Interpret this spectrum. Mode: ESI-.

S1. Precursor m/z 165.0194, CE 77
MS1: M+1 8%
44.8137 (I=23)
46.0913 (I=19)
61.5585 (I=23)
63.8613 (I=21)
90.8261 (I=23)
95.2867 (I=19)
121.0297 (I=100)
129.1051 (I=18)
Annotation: Ion formula probably C8H5O4-. Some main peaks are unassigned, so the spectrum may be mixed. Eluted at 1051 s.

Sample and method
Organism or sample type: Escherichia coli
MS platform: Thermo Orbitrap Exploris 240
Time: 2 h
Treatment: untreated growth control
Strain: clinical isolate
Material: bacterial cell pellet
Sample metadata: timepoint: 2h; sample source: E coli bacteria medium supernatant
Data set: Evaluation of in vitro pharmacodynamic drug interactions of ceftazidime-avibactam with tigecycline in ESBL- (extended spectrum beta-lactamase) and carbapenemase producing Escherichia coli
